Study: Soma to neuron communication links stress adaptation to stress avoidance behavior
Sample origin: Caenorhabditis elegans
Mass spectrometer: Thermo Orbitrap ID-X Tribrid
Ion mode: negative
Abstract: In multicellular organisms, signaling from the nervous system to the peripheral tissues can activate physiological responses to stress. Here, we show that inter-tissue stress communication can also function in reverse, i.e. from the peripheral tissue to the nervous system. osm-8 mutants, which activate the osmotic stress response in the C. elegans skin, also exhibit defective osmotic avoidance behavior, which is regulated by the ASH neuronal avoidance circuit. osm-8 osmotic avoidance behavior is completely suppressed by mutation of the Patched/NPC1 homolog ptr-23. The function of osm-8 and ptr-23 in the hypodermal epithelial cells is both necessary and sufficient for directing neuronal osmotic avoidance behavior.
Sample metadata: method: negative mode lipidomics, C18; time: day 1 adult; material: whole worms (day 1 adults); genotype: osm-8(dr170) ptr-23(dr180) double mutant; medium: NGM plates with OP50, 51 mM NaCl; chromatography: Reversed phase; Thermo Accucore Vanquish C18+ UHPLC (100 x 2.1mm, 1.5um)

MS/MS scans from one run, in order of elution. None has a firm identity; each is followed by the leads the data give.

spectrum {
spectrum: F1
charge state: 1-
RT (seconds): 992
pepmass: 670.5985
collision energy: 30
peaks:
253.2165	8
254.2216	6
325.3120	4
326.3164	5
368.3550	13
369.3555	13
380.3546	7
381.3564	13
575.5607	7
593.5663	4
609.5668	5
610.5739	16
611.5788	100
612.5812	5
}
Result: The ion is C40H80NO6-. This scan alone may not settle the call. Much of the strong signal is not assigned to this ion. The spectrum may be mixed.

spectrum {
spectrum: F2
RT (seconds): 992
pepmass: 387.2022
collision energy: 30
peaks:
50.5771	17
52.5846	19
57.3175	18
59.0140	100 "C2H3O2-"
138.4503	19
143.0707	21 "C7H11O3-"
153.2351	19
}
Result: Ion formula probably C19H31O8-.

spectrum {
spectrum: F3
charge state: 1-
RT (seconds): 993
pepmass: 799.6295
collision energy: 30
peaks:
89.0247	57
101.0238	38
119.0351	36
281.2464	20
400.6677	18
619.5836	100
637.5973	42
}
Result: No annotation.

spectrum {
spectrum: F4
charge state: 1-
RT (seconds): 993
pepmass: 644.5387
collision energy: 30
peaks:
69.4478	11
82.2396	11
90.9120	11
127.4164	10
219.2846	13
305.6267	14
404.0919	13
608.5638	100 "C38H74NO4- (HCl lost)"
}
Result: Probably Cer 38:1;O3, C38H75NO4, as [M+Cl]-. This ion alone may not settle the call.

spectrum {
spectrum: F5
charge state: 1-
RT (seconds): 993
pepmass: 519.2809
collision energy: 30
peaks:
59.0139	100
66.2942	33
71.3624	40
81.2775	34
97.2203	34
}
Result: Ion formula probably C25H43O11-. This scan alone may not settle the call. Much of the strong signal is not assigned to this ion. The spectrum may be mixed.

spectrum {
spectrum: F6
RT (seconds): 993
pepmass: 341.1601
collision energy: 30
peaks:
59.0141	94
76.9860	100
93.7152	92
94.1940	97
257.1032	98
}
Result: The ion is C17H25O7-. This scan alone may not settle the call. Much of the strong signal is not assigned to this ion. The spectrum may be mixed.

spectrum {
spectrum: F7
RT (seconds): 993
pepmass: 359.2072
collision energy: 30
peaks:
59.0137	100 "C2H3O2-"
73.7260	14
123.1624	15
136.6850	14
}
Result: The ion is C18H31O7-. This scan alone may not settle the call. The spectrum may be mixed.

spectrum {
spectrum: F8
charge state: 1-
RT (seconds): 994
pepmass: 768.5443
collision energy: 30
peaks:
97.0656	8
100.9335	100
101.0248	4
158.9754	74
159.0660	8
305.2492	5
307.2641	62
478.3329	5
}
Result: Unassigned.

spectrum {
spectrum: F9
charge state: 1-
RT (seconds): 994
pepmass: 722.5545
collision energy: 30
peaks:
112.9855	100 "C2F3O2-"
}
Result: Probably Cer 38:1;O3, C38H75NO4, as [M+CF3COO]-. This ion alone may not settle the call.

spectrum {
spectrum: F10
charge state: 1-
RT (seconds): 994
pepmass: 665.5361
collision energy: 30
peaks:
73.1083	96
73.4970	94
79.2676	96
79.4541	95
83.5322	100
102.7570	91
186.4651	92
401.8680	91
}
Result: Likely inorganic or metal-containing ion. This scan alone may not settle the call.

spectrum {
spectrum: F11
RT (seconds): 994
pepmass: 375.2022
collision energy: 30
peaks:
57.0347	18 "C3H5O-"
59.0138	100 "C2H3O2-"
111.0444	18 "C6H7O2-"
122.0972	18
143.0703	17
173.0786	16
}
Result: Ion formula probably C18H31O8-. The spectrum may be mixed.

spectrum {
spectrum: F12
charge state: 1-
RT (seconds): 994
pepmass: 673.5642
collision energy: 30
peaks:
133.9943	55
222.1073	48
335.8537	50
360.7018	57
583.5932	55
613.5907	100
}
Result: Likely inorganic or metal-containing ion.

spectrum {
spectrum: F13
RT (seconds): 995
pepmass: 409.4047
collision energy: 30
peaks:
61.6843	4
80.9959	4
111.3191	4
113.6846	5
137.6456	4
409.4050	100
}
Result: The ion is C27H53O2-. This scan alone may not settle the call.

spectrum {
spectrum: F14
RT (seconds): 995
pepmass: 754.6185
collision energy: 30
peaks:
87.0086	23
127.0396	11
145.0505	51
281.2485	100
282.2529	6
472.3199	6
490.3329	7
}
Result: Unassigned. The spectrum may be mixed.

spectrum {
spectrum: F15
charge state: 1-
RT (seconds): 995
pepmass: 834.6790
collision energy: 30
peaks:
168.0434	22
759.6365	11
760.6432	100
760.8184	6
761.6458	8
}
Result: Ion formula probably C46H94N2O8P-. The selected precursor is its M+1 isotope peak.

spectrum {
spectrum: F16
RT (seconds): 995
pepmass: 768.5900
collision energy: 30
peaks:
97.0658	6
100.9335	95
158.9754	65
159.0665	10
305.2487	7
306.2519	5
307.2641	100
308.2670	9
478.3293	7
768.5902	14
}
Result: C44H83NO7P-; most likely C44H84NO7P as [M-H]-. No structure assigned. Much of the strong signal is not assigned to this ion. The spectrum may be mixed.

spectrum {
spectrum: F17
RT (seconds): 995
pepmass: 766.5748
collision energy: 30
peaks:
98.9389	7
156.9813	6
157.0506	14 "C7H9O4-"
305.2487	100 "C20H33O2-"
306.2528	8
460.3204	4 "C24H47NO5P-"
478.3305	8 "C24H49NO6P-"
766.5740	8 "C44H81NO7P- (precursor)"
}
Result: C44H81NO7P-; most likely C44H82NO7P as [M-H]-. No structure assigned. Class: Glycerophospholipids.

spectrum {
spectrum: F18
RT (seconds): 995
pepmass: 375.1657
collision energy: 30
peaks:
59.0138	100 "C2H3O2-"
87.0092	17 "C3H3O3-"
99.0451	16 "C5H7O2-"
161.9774	15
275.0334	14
286.0240	13
}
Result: Ion formula probably C17H27O9-. The spectrum may be mixed.

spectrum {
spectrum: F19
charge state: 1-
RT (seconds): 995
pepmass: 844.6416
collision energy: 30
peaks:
281.2487	100 "C18H33O2-"
282.2516	5
730.5759	18 "C41H81NO7P- (C6H10O2 lost)"
800.6157	7 "C45H87NO8P- (C2H4O lost)"
844.6437	14 "C47H91NO9P- (precursor)"
}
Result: Ion formula probably C47H91NO9P-.

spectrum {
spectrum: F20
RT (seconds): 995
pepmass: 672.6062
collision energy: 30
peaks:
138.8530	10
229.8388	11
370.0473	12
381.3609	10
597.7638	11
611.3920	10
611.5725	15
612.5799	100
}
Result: Likely inorganic or metal-containing ion. The spectrum may be mixed.

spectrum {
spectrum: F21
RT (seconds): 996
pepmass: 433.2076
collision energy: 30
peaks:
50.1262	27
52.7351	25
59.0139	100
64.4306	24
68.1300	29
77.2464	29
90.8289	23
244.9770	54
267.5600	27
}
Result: Ion formula probably C20H33O10-. This scan alone may not settle the call. Much of the strong signal is not assigned to this ion.

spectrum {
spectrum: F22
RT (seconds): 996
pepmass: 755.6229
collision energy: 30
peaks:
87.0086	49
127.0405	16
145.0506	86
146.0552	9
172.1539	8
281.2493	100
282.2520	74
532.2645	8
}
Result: No confident match or formula. The spectrum may be mixed.

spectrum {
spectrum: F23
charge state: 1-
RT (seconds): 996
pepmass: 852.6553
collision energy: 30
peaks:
113.0117	100 "C4H3NO3-•"
128.0356	27 "C5H6NO3-"
243.0888	15
646.8835	9
}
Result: Tentatively the lipid HexCer 41:0;O4 (C47H93NO10, [M+Na-2H]-). This ion alone may not settle the call.

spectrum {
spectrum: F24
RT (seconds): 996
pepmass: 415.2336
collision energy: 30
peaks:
59.0137	100 "C2H3O2-"
68.4913	17
87.0089	27 "C3H3O3-"
134.6443	18
415.2321	28 "C21H35O8- (precursor)"
}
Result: The ion is C21H35O8-. The spectrum may be mixed.

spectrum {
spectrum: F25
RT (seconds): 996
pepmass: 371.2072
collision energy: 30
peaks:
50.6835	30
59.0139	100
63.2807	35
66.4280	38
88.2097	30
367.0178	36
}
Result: The ion is C19H31O7-. This scan alone may not settle the call. Much of the strong signal is not assigned to this ion. The spectrum may be mixed.

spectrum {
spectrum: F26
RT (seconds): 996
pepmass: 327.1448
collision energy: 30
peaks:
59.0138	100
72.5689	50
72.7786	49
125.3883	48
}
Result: The ion is C16H23O7-. This scan alone may not settle the call. The spectrum may be mixed.

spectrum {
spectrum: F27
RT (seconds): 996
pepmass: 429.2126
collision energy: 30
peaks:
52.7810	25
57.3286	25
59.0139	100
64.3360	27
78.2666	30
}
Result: Ion formula probably C21H33O9-. This scan alone may not settle the call. Much of the strong signal is not assigned to this ion.

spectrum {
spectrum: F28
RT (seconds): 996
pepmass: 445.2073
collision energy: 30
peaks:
59.0138	100 "C2H3O2-"
90.5488	15
113.0609	18 "C6H9O2-"
344.1464	17
}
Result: Ion formula probably C21H33O10-. The spectrum may be mixed.

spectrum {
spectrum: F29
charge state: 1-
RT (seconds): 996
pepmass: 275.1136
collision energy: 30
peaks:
59.0137	100 "C2H3O2-"
124.9228	74
}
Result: Ion formula probably C12H19O7-. This scan alone may not settle the call. The spectrum may be mixed.
